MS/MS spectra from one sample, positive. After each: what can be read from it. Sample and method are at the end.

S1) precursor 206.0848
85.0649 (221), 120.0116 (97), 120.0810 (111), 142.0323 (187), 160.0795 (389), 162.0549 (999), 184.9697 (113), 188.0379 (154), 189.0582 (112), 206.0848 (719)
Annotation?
Tentative composition C8H16NO3S+. Observed at 29 s.

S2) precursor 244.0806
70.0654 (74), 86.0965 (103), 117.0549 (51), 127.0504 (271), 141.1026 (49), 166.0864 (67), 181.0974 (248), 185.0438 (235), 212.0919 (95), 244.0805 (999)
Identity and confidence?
Small ions: 166.0864 C9H12NO2+, 127.0504 C5H7N2O2+, 117.0549 C5H9O3+, 86.0965 C5H12N+, 70.0654 C4H8N+. Observed at 30 s.

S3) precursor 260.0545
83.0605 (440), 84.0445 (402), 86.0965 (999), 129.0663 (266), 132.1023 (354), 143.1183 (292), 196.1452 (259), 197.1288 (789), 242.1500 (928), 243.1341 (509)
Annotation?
Small ions: 129.0663 C5H9N2O2+, 84.0445 C4H6NO+, 83.0605 C4H7N2+. Observed at 31 s.

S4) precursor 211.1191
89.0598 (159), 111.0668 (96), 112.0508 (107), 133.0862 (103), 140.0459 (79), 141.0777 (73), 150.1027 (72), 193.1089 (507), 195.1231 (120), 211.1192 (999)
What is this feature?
C9H15N4O2+; most likely C9H14N4O2 as [M+H]+. No structure assigned. This scan alone may not settle the call. Observed at 33 s.
Assigned peaks: 111.0668: C4H7N4+ loss of C5H8O2; 112.0508: C4H6N3O+ loss of C5H9NO; 140.0459: C5H6N3O2+ loss of C4H9N; 141.0777: C5H9N4O+ loss of C4H6O; 150.1027: C8H12N3+ loss of CH3NO2; 193.1089: C9H13N4O+ loss of H2O; 211.1192: precursor

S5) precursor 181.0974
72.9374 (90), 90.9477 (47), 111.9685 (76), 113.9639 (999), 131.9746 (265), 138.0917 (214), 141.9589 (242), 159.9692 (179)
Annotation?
Composition C9H13N2O2+; not identified further. Some main peaks are unassigned, so the spectrum may be mixed. Observed at 42 s.

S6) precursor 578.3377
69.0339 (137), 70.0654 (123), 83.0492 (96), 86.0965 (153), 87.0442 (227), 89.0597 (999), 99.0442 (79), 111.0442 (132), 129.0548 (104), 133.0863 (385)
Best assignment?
Tentative composition C24H52NO14+. Another ion of the same compound would help confirm this. Observed at 152 s.
Assigned peaks: 69.0339: C4H5O+; 70.0654: C4H8N+; 83.0492: C5H7O+; 86.0965: C5H12N+; 87.0442: C4H7O2+; 89.0597: C4H9O2+; 99.0442: C5H7O2+; 111.0442: C6H7O2+; 129.0548: C6H9O3+; 133.0863: C6H13O3+

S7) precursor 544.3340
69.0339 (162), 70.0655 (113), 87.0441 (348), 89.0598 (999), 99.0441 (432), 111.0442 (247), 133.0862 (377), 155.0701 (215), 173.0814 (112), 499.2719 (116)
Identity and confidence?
Tentative composition C24H50NO12+. Observed at 154 s.
Assigned peaks: 69.0339: C4H5O+; 87.0441: C4H7O2+; 89.0598: C4H9O2+; 99.0441: C5H7O2+; 111.0442: C6H7O2+; 133.0862: C6H13O3+; 155.0701: C8H11O3+; 173.0814: C8H13O4+

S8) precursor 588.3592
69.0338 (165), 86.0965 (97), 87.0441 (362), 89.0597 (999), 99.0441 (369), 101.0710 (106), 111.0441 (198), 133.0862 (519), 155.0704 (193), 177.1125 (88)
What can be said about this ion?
C26H54NO13+; most likely C26H50O13 as [M+NH4]+. No structure assigned. Observed at 159 s.
Assigned peaks: 69.0338: C4H5O+; 87.0441: C4H7O2+; 89.0597: C4H9O2+; 99.0441: C5H7O2+; 111.0441: C6H7O2+; 133.0862: C6H13O3+; 155.0704: C8H11O3+; 177.1125: C8H17O4+

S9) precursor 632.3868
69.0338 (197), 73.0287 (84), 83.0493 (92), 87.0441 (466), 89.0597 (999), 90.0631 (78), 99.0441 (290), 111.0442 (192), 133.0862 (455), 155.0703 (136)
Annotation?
Tentative composition C28H58NO14+. Observed at 165 s.
Assigned peaks: 69.0338: C4H5O+; 73.0287: C3H5O2+; 83.0493: C5H7O+; 87.0441: C4H7O2+; 89.0597: C4H9O2+; 99.0441: C5H7O2+; 111.0442: C6H7O2+; 133.0862: C6H13O3+; 155.0703: C8H11O3+

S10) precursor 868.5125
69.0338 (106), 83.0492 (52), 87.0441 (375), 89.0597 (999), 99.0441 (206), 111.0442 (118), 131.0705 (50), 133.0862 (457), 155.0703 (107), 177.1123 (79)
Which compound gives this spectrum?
Small ions: 155.0703 C8H11O3+, 133.0862 C6H13O3+, 111.0442 C6H7O2+, 99.0441 C5H7O2+, 89.0597 C4H9O2+, 87.0441 C4H7O2+, 83.0492 C5H7O+, 69.0338 C4H5O+. Observed at 181 s.

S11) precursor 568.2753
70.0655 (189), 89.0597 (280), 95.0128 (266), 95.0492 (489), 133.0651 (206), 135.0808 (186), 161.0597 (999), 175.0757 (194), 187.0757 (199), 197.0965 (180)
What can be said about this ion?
C28H42NO11+; most likely C28H38O11 as [M+NH4]+. No structure assigned. Observed at 207 s.
Assigned peaks: 89.0597: C4H9O2+; 95.0128: C5H3O2+; 95.0492: C6H7O+; 133.0651: C9H9O+; 135.0808: C9H11O+; 161.0597: C10H9O2+; 175.0757: C11H11O2+; 187.0757: C12H11O2+; 197.0965: C14H13O+

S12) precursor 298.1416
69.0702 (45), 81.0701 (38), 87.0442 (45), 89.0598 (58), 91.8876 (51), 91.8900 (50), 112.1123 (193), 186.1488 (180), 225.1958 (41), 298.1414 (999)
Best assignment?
Composition C16H21NNaO3+; not identified further. Another ion of the same compound would help confirm this. Observed at 214 s.

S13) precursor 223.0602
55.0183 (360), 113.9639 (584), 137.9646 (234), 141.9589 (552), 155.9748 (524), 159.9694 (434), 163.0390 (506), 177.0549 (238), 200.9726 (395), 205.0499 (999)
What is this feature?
C11H11O5+; most likely C11H10O5 as [M+H]+. No structure assigned. Some main peaks are unassigned, so the spectrum may be mixed. Observed at 225 s.

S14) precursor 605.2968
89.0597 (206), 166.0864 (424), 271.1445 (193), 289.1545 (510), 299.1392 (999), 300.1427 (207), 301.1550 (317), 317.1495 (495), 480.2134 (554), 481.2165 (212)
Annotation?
C33H41N4O7+; most likely C33H40N4O7 as [M+H]+. No structure assigned. Likely class: Tetrapyrroles and derivatives. Observed at 226 s.
Assigned peaks: 166.0864: C9H12NO2+; 271.1445: C16H19N2O2+; 289.1545: C16H21N2O3+; 299.1392: C17H19N2O3+; 301.1550: C17H21N2O3+; 317.1495: C17H21N2O4+; 480.2134: C26H30N3O6+ loss of C7H11NO

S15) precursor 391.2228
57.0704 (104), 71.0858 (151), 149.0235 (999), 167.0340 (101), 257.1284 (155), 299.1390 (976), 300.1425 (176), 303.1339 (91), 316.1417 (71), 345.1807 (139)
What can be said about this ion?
Formula candidates: C21H31N2O5+ (score 0.36, explains 67%). Neutral losses: C2H6O to 345.1807. Small ions: 71.0858 C5H11+, 57.0704 C4H9+. Observed at 247 s.

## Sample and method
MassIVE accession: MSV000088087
